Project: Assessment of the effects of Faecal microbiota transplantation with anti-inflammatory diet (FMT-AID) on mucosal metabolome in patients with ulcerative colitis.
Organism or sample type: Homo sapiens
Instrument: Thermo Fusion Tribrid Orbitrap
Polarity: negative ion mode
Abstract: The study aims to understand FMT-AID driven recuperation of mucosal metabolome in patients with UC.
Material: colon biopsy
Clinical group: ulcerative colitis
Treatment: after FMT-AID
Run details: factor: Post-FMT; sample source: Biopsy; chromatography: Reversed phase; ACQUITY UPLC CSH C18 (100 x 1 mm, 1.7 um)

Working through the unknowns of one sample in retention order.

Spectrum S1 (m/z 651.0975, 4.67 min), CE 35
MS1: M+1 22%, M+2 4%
Large, above 10% of base peak: m/z 78.9587 [O3P-] / 96.9693 [H2O4P-] / 134.0469 [C5H4N5-] / 211.0010 [C5H8O7P-]
Small, below 10%: m/z 110.0356 / 158.9251 / 174.9799 [C5H4O5P-] / 192.9901 [C5H6O6P-] / 214.0132 / 272.9574 / 322.0442 / 328.0455 / 346.0555 / 651.0980 [C19H25N8O14P2- precursor]
Assignment: Ion C19H25N8O14P2-, likely [M-H]- of C19H26N8O14P2; structure open.
Ranked candidates for C19H26N8O14P2 [M-H]-: Nc1ccn(C2OC(COP(=O)(O)OC3C(CO)OC(n4cnc5c(N)ncnc54)C3O)C(OP(=O)(O)O)C2O)c(=O)n1 0.17; Nc1ccn(C2OC(COP(=O)(O)OC3C(COP(=O)(O)O)OC(n4cnc5c(N)ncnc54)C3O)C(O)C2O)c(=O)n1 0.06; Nc1ccn(C2OC(CO)C(OP(=O)(O)OCC3OC(n4cnc5c(N)ncnc54)C(O)C3OP(=O)(O)O)C2O)c(=O)n1 (in silico) 0.05; Nc1ccn(C2OC(COP(=O)(O)OC3C(CO)OC(n4cnc5c(N)ncnc54)C3OP(=O)(O)O)C(O)C2O)c(=O)n1 0.04; not listed 0.68

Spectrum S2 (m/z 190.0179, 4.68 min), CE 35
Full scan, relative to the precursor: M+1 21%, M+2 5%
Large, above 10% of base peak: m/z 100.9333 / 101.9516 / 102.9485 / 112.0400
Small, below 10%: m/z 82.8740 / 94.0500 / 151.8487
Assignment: Not annotated.

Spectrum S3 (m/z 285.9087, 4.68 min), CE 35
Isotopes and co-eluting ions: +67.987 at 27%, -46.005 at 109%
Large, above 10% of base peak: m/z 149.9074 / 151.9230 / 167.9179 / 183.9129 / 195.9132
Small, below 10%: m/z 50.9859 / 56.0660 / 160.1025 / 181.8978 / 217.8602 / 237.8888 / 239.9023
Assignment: Likely inorganic or metal-containing ion.

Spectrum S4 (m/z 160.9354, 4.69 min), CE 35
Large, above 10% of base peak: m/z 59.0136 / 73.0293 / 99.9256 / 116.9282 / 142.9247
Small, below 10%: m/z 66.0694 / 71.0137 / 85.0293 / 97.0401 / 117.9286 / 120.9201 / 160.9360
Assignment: Likely inorganic or metal-containing ion. The spectrum may be mixed.

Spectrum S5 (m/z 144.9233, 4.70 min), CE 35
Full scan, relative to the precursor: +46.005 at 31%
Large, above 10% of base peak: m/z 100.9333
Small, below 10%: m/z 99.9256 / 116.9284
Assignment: Likely inorganic or metal-containing ion.

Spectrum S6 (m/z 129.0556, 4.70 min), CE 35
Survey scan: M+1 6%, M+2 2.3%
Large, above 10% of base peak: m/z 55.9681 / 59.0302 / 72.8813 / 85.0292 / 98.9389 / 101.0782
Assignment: Ion formula probably C6H9O3-. This scan alone may not settle the call. Much of the strong signal is not assigned to this ion.

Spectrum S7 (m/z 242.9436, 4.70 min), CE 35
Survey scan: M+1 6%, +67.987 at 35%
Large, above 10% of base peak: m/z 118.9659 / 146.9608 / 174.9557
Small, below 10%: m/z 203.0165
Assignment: Likely inorganic or metal-containing ion. This scan alone may not settle the call.

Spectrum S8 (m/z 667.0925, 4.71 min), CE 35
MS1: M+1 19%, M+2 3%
Large, above 10% of base peak: m/z 78.9587 [O3P-] / 96.9693 [H2O4P-] / 133.0153 / 150.0417 [C5H4N5O-] / 158.9249 / 211.0011 [C5H8O7P-] / 322.0443 / 667.0920 [C19H25N8O15P2- precursor]
Small, below 10%: m/z 50.9190 / 74.0961 / 137.9823 / 143.8534 / 150.1588 / 174.9798 [C5H4O5P-] / 217.2455 / 265.7490 / 272.9565 [C5H7O9P2-] / 334.0698 / 335.7808 / 344.0402 / 355.8577 / 361.9037 / 362.0523 / 531.2012 / 556.0438
Assignment: Tentatively Nc1ccn(C2OC(COP(=O)(O)O)C(OP(=O)(O)OCC3OC(n4cnc5c(=O)[nH]c(N)nc54)C(O)C3O)C2O)c(=O)n1 or a related isomer (C19H26N8O15P2, [M-H]-).
Ranked candidates for C19H26N8O15P2 [M-H]-: Nc1ccn(C2OC(COP(=O)(O)O)C(OP(=O)(O)OCC3OC(n4cnc5c(=O)[nH]c(N)nc54)C(O)C3O)C2O)c(=O)n1 0.22; Nc1ccn(C2OC(COP(=O)(O)OC3C(COP(=O)(O)O)OC(n4cnc5c(O)nc(N)nc54)C3O)C(O)C2O)c(=O)n1 0.09; Nc1ccn(C2OC(CO)C(OP(=O)(O)OCC3OC(n4cnc5c(=O)[nH]c(N)nc54)C(O)C3OP(=O)(O)O)C2O)c(=O)n1 0.07; Nc1ccn(C2OC(COP(=O)(O)OC3C(CO)OC(n4cnc5c(=O)[nH]c(N)nc54)C3O)C(OP(=O)(O)O)C2O)c(=O)n1 (in silico) 0.03; not listed 0.59

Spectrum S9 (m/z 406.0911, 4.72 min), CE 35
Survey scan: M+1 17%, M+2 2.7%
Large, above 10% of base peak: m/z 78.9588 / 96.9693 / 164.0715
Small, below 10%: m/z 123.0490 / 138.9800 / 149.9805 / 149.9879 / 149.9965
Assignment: Formula candidates: C16H21ClNO9- (score 0.11, explains 90%).

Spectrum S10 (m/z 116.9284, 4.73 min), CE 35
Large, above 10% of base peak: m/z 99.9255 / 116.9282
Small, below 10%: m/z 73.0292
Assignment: Likely inorganic or metal-containing ion.

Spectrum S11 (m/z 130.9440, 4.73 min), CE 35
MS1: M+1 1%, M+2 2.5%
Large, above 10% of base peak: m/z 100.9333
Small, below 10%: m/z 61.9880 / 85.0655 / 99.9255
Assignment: Likely inorganic or metal-containing ion.

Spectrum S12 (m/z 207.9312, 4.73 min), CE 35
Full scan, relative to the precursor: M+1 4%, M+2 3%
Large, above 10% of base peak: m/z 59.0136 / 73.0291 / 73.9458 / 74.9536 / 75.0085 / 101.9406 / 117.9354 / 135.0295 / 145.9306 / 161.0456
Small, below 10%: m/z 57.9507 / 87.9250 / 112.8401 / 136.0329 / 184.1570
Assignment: Reads as iron adduct ion (FeC3H4O7-).

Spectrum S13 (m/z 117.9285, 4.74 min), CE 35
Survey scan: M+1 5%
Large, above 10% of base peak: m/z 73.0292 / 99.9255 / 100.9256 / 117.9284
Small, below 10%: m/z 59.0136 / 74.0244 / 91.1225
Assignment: Likely inorganic or metal-containing ion.

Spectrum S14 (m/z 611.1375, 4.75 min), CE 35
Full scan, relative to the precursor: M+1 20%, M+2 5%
Large, above 10% of base peak: m/z 78.9587 [O3P-] / 134.0469 [C5H4N5-] / 150.0418 [C5H4N5O-] / 211.0011 [C5H8O7P-] / 611.1362 [C20H24N10O11P- precursor]
Small, below 10%: m/z 96.9695 [H2O4P-] / 133.0152 / 149.9703 / 149.9788 / 149.9867 / 149.9951 / 150.0027 / 187.8283 / 192.9904 [C5H6O6P-] / 328.0444 [C10H11N5O6P-] / 476.0803 / 499.9289 / 569.6936
Assignment: Tentatively Nc1nc2c(ncn2C2OC(COP(=O)(O)OC3C(CO)OC(n4cnc5c(N)ncnc54)C3O)C(O)C2O)c(=O)[nH]1 or a related isomer (C20H25N10O11P, [M-H]-).
Ranked candidates for C20H25N10O11P [M-H]-: Nc1nc2c(ncn2C2OC(COP(=O)(O)OC3C(CO)OC(n4cnc5c(N)ncnc54)C3O)C(O)C2O)c(=O)[nH]1 0.24; Nc1nc2c(ncn2C2OC(CO)C(O)C2OP(=O)(O)OCC2OC(n3cnc4c(N)ncnc43)C(O)C2O)c(=O)[nH]1 0.17; Nc1nc2c(ncn2C2OC(CO)C(OP(=O)(O)OCC3OC(n4cnc5c(N)ncnc54)C(O)C3O)C2O)c(=O)[nH]1 0.11; not listed 0.48

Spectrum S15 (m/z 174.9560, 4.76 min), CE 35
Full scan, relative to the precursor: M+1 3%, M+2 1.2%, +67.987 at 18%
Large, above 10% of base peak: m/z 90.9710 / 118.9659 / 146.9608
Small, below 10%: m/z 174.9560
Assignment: Reads as calcium adduct ion (CaC3H3O6-).

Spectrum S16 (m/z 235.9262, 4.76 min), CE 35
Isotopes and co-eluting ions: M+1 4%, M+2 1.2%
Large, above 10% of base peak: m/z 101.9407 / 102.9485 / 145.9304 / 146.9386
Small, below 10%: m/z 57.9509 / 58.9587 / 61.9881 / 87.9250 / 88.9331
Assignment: Likely inorganic or metal-containing ion.
